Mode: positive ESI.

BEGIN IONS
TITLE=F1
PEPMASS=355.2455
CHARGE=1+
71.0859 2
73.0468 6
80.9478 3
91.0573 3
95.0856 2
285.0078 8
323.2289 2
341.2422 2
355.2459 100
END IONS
Reads as siloxane background ion. Confidence 0.95. Retention time: 15.2 min. Energy setting: 32.

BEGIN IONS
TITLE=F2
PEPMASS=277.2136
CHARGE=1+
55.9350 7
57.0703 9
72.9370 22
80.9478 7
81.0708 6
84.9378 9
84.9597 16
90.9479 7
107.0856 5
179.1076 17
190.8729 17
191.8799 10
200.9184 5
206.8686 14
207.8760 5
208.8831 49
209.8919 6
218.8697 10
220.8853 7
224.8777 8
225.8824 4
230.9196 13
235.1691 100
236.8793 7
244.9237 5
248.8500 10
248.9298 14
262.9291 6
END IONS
The ion is C16H30NaO2+. This ion alone may not settle the call. The spectrum may be mixed. Retention time: 15.2 min. Energy setting: 32.

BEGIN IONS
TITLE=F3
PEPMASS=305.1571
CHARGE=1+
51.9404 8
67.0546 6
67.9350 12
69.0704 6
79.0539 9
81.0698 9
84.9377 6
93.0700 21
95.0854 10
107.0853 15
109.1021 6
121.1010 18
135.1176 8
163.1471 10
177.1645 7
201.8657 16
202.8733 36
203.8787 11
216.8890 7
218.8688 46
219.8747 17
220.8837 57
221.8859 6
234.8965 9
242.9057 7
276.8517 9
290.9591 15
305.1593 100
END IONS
By mass alone: 121.1010 C9H13+, 107.0853 C8H11+, 95.0854 C7H11+, 93.0700 C7H9+, 81.0698 C6H9+, 79.0539 C6H7+, 69.0704 C5H9+, 67.0546 C5H7+. Formula: undetermined. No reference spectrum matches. The spectrum may be mixed. Retention time: 15.2 min. Energy setting: 32.

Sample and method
MS platform: Thermo Q Exactive HF-X Orbitrap
This injection: run type: pooled QC; chromatography: Reversed phase; Acquity UPLC HSS T3 C18 (100 x 2.1mm, 1.8um); material: Seminal plasma
Study: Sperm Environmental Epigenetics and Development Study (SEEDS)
